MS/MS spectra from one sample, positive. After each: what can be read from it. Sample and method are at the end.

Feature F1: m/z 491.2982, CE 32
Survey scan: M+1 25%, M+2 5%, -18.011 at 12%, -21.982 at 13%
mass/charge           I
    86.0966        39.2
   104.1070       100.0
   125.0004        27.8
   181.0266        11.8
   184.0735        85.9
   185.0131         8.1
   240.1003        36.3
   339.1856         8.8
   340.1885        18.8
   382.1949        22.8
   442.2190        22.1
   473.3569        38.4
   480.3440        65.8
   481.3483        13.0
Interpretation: Small ions: 104.1070 C5H14NO+, 86.0966 C5H12N+. Possible markers: 104.1070 (choline). Formula: undetermined. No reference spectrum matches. tR 957 s.

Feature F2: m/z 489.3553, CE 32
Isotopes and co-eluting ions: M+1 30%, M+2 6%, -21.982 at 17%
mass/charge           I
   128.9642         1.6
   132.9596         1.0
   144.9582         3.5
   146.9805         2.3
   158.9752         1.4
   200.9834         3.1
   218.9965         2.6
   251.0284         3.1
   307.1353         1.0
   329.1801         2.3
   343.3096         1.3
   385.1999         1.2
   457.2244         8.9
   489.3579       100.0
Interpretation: Formula: undetermined. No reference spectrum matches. tR 966 s.

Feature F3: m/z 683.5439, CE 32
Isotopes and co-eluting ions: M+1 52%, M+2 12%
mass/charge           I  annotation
   353.2663       100.0 C19H38NaO4+
   371.2642         3.0
Interpretation: Ion formula probably C38H76NaO8+. tR 964 s.

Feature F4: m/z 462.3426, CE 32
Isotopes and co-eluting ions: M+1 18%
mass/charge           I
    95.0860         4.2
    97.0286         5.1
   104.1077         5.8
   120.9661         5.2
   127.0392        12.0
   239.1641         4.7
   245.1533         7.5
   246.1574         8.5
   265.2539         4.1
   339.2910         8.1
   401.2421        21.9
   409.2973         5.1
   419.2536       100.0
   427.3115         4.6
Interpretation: Small ions: 127.0392 C6H7O3+, 97.0286 C5H5O2+. Formula: undetermined. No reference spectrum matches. tR 962 s.

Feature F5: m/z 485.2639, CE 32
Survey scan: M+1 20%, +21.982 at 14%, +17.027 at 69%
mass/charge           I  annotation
    53.9144         2.8
    53.9209         1.7
    55.0542         1.2
    69.0702         2.0     C5H9+
    81.0699         1.9     C6H9+
    83.0854         1.9    C6H11+
    95.0855         2.2    C7H11+
    97.1014         1.4    C7H13+
   109.1019         1.4    C8H13+
   146.9819        32.3 C2H5NaO4P+
   176.9934         1.4 C3H7NaO5P+
   339.2895        13.4 C21H39O3+
   441.2346         2.6
   485.2628       100.0 C23H43NaO7P+ precursor
Interpretation: Ion formula probably C23H43NaO7P+. tR 956 s.
Ranked candidates for C23H43O7P [M+Na]+: 0.13 CCCCCCCCC=CCCCCCCCC(=O)OCC(O)COP1(=O)OCCO1 (in silico); 0.87 something else

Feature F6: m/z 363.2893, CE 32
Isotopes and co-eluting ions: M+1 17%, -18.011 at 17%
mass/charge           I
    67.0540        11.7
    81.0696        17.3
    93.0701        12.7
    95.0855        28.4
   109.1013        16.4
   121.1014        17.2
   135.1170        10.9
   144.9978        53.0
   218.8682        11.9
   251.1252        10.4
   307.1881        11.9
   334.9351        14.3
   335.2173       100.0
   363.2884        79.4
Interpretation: The ion is C23H39O3+. A better scan would help confirm this. tR 967 s.

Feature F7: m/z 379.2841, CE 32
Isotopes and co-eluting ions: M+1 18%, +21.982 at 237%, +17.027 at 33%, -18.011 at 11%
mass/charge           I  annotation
    67.0543        26.8     C5H7+
    72.9373        32.0
    81.0700        26.8     C6H9+
    95.0855        23.6    C7H11+
   107.0861        23.9    C8H11+
   119.0849        24.4    C9H11+
   121.1013        30.0    C9H13+
   133.1013        22.9   C10H13+
   203.1793        30.2   C15H23+
   269.2260        48.3   C20H29+
   287.2379        87.6  C20H31O+
   301.1502        31.4
   351.1964        40.5
   379.2838       100.0 C23H39O4+ precursor
Interpretation: Likely formula C23H38O4 ([M+H]+, ion C23H39O4+). tR 956 s.

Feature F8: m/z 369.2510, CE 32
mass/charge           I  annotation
    81.0700        24.5     C6H9+
    83.0857        18.4    C6H11+
    95.0857        33.6    C7H11+
   109.1012        31.4    C8H13+
   135.1167        32.7   C10H15+
   147.1180        50.0
   149.1326        18.0   C11H17+
   161.1323        39.6   C12H17+
   175.1486        24.6   C13H19+
   295.1945        42.7
   313.2046       100.0
   337.1837        42.8
   337.2878        20.0
   369.2528        85.9 C21H34N2NaO2+ precursor
Interpretation: Likely formula C21H34N2O2 ([M+Na]+, ion C21H34N2NaO2+). This ion alone may not settle the call. The spectrum may be mixed. tR 964 s.

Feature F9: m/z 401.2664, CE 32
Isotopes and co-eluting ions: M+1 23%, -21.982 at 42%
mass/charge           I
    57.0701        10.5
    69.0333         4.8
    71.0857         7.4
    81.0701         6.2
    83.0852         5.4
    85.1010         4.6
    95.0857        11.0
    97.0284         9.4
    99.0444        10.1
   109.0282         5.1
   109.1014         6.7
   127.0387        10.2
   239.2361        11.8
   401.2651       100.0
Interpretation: Small ions: 127.0387 C6H7O3+, 109.1014 C8H13+, 109.0282 C6H5O2+, 99.0444 C5H7O2+, 97.0284 C5H5O2+, 95.0857 C7H11+, 85.1010 C6H13+, 83.0852 C6H11+, 81.0701 C6H9+, 71.0857 C5H11+, 69.0333 C4H5O+, 57.0701 C4H9+. Formula: undetermined. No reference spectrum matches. tR 955 s.

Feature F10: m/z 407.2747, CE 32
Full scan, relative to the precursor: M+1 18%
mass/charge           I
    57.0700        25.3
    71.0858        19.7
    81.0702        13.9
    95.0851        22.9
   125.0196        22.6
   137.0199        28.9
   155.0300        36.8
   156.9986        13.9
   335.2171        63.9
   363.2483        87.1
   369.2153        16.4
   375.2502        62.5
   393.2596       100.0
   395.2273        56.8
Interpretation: Small ions: 95.0851 C7H11+, 81.0702 C6H9+, 71.0858 C5H11+, 57.0700 C4H9+. Ranked ion formulas (unconfirmed): C19H39N2O7+, score 0.22. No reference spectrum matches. tR 965 s.

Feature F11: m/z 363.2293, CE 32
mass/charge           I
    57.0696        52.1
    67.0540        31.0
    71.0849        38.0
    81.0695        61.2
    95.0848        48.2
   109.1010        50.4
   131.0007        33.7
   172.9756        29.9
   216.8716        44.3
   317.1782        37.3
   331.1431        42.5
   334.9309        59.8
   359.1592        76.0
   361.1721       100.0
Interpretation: The ion is C23H32NaO2+. This ion alone may not settle the call. tR 963 s.

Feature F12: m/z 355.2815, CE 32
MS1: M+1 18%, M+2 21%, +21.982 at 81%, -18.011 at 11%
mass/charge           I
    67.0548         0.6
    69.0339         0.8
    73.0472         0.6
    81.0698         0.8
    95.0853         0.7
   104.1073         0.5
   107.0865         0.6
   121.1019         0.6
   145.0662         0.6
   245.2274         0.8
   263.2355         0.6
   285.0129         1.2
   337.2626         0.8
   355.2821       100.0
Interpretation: Likely siloxane background ion. A better scan would help confirm this. tR 956 s.

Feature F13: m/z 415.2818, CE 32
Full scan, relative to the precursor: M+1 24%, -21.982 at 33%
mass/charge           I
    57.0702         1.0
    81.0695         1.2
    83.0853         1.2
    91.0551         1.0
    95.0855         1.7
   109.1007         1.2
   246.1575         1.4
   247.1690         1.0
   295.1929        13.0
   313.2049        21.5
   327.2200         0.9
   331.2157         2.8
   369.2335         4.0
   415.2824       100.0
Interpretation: The ion is C24H40NaO4+. A better scan would help confirm this. tR 962 s.

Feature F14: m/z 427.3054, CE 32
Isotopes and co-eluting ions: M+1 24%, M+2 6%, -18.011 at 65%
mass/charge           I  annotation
    69.0334        45.7    C4H5O+
    69.0700        52.2     C5H9+
    81.0337        53.7    C5H5O+
    81.0700        58.4     C6H9+
    83.0857        47.2    C6H11+
    95.0855        79.8    C7H11+
    97.0285       100.0   C5H5O2+
   109.1017        53.0    C8H13+
   121.1016        62.5    C9H13+
   127.0391        60.0   C6H7O3+
   265.2518        74.0
   373.2742        51.6 C24H37O3+
   391.2838        64.2 C24H39O4+
   409.2947        43.0 C24H41O5+
Interpretation: Ion formula probably C24H43O6+. tR 959 s.

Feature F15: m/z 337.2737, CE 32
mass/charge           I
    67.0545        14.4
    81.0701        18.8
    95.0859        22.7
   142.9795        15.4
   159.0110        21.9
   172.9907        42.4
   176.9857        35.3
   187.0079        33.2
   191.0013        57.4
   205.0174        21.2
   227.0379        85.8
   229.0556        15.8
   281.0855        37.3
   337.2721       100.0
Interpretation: The ion is C21H37O3+. This ion alone may not settle the call. Much of the strong signal is not assigned to this ion. The spectrum may be mixed. tR 962 s.

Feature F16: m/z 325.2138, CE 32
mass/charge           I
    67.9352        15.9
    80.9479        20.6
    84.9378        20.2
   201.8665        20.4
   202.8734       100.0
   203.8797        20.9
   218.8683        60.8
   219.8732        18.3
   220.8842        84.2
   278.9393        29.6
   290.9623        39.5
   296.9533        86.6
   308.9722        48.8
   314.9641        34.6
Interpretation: Formula: undetermined. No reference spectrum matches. The spectrum may be mixed. tR 964 s.

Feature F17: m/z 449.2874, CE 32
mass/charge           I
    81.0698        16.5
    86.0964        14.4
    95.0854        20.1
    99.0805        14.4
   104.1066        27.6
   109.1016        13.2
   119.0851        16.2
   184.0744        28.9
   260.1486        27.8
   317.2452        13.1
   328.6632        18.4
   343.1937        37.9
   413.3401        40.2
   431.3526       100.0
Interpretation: Small ions: 119.0851 C9H11+, 109.1016 C8H13+, 104.1066 C5H14NO+, 99.0805 C6H11O+, 95.0854 C7H11+, 86.0964 C5H12N+, 81.0698 C6H9+. Possible markers: 104.1066 (choline). Formula: undetermined. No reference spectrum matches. The spectrum may be mixed. tR 957 s.

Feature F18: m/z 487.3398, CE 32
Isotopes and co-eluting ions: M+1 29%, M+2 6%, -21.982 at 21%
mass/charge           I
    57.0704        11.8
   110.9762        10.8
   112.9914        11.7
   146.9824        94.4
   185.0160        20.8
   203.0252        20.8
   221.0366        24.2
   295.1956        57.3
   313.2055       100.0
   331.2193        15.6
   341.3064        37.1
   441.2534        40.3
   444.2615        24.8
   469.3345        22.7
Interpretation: Small ions: 57.0704 C4H9+. Formula: undetermined. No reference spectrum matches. tR 965 s.

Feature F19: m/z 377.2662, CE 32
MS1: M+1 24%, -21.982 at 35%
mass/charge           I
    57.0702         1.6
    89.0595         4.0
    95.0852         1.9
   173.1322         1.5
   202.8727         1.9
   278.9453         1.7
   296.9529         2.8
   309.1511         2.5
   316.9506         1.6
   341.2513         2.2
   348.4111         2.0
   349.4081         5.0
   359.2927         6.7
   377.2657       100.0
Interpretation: The ion is C21H38NaO4+. This ion alone may not settle the call. tR 967 s.

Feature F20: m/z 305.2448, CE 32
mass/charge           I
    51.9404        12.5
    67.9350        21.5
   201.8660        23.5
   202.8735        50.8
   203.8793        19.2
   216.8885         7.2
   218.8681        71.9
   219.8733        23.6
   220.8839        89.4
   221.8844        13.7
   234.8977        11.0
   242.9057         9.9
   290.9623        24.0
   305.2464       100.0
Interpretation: The ion is C18H34NaO2+. This ion alone may not settle the call. Much of the strong signal is not assigned to this ion. The spectrum may be mixed. tR 965 s.

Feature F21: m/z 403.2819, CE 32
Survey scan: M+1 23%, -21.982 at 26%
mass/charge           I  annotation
    57.0702        18.9     C4H9+
    69.0336        54.9    C4H5O+
    71.0858        17.3    C5H11+
    81.0333         8.0    C5H5O+
    81.0699        10.1     C6H9+
    83.0491        12.1    C5H7O+
    85.1013        10.8    C6H13+
    95.0858        15.4    C7H11+
    99.0440         7.7   C5H7O2+
   109.1016        10.9    C8H13+
   111.0441        12.9   C6H7O2+
   129.0546        36.9   C6H9O3+
   239.2362        13.0  C16H31O+
   403.2816       100.0 C23H40NaO4+ precursor
Interpretation: A weak lead: MG 20:3, C23H40O4, [M+Na]+. This ion alone may not settle the call. tR 966 s.

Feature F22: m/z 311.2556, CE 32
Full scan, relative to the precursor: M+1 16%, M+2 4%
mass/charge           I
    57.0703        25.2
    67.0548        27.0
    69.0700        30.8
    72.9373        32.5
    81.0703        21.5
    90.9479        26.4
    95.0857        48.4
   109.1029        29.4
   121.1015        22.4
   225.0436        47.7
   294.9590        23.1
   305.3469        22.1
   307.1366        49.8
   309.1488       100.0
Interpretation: Small ions: 95.0857 C7H11+, 81.0703 C6H9+, 69.0700 C5H9+, 67.0548 C5H7+, 57.0703 C4H9+. Formula: undetermined. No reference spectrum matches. tR 965 s.

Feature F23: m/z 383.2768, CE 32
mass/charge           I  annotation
    67.0543         2.4     C5H7+
    81.0697         3.0     C6H9+
    83.0852         1.2    C6H11+
    95.0855         3.6    C7H11+
   109.1014         1.9    C8H13+
   121.1014         1.6    C9H13+
   135.1161         1.3   C10H15+
   161.1342         1.1
   167.0367         1.1
   215.0217         1.9
   229.0405         1.7
   245.2257         1.7   C18H29+
   263.2348         1.7 C16H32NaO+
   383.2782       100.0 C20H40NaO5+ precursor
Interpretation: Ion formula probably C20H40NaO5+. This spectrum alone may not be enough to confirm it. The spectrum may be mixed. tR 960 s.

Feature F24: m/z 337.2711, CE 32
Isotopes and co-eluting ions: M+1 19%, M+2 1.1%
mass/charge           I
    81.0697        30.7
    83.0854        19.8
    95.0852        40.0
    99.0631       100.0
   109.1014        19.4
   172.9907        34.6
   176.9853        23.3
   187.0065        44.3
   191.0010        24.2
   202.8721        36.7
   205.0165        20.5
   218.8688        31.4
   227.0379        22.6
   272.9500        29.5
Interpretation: Small ions: 109.1014 C8H13+, 95.0852 C7H11+, 83.0854 C6H11+, 81.0697 C6H9+. Formula: undetermined. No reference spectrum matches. tR 963 s.

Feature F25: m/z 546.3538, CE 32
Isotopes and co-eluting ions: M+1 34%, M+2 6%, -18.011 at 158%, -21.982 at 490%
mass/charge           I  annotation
    57.0338         2.5
    57.0702         9.3     C4H9+
    71.0856         8.0    C5H11+
    81.0700         3.2
    83.0856         2.5
    85.1013         5.2    C6H13+
    86.0965        30.1   C5H12N+
    95.0857         5.4    C7H11+
   104.1071         4.3  C5H14NO+
   109.1013         3.1
   146.9819       100.0 C2H5NaO4P+
   341.3051        39.6 C21H41O3+
   487.2796        53.7 C23H45NaO7P+
   546.3535        36.9 C26H54NNaO7P+ precursor
Interpretation: Likely formula C26H54NO7P ([M+Na]+, ion C26H54NNaO7P+). tR 966 s.

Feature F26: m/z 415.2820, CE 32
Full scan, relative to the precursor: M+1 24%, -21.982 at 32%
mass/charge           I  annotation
    57.0700         1.2     C4H9+
    71.0852         1.0    C5H11+
    91.0547         0.8     C7H7+
    95.0853         1.2    C7H11+
    97.0282         0.8   C5H5O2+
    97.1006         0.7    C7H13+
   109.1008         0.8    C8H13+
   123.1171         0.7    C9H15+
   127.0391         0.9   C6H7O3+
   246.1599         0.9
   253.2520         0.7  C17H33O+
   295.1946         0.8
   313.2048         1.3
   415.2810       100.0 C24H40NaO4+ precursor
Interpretation: The ion is C24H40NaO4+. A better scan would help confirm this. tR 966 s.

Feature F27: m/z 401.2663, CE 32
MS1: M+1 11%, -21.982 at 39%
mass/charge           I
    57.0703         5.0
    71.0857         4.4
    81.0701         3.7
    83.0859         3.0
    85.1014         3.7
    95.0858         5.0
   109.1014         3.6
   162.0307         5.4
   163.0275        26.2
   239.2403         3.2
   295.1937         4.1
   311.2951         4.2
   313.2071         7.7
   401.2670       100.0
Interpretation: The ion is C23H38NaO4+. This ion alone may not settle the call. tR 963 s.

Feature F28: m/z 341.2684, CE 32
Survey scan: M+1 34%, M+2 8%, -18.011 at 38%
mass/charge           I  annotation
    57.0705        13.1     C4H9+
    71.0857        11.7    C5H11+
    81.0700         7.0     C6H9+
    83.0858         6.5    C6H11+
    85.0285        20.1   C4H5O2+
    85.1015         8.6    C6H13+
    95.0857        11.0    C7H11+
    97.1015         4.7    C7H13+
   109.1018         9.8    C8H13+
   307.1417         5.6
   309.1519        14.7
   312.9352         4.4
   327.1634         4.2
   341.2676       100.0 C20H37O4+ precursor
Interpretation: Ion formula probably C20H37O4+. This spectrum alone may not be enough to confirm it. tR 965 s.

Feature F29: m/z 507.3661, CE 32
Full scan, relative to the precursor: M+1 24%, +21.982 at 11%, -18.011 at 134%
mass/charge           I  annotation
    86.0970         5.1
   104.1070        17.9
   123.0243         2.3
   184.0729         9.8 C9H12O4+•
   191.1047         2.0
   211.0343         2.5
   227.1279         7.3 C12H19O4+
   239.0502         2.0
   240.1050         2.1
   319.1936        16.3
   337.2065         6.4
   339.2512        68.1 C18H36NaO4+
   393.2316         3.0
   507.3666       100.0 C28H52NaO6+ precursor
Interpretation: Ion formula probably C28H52NaO6+. This spectrum alone may not be enough to confirm it. tR 958 s.

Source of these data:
Species: Homo sapiens
MS platform: Thermo Q Exactive HF-X Orbitrap
Study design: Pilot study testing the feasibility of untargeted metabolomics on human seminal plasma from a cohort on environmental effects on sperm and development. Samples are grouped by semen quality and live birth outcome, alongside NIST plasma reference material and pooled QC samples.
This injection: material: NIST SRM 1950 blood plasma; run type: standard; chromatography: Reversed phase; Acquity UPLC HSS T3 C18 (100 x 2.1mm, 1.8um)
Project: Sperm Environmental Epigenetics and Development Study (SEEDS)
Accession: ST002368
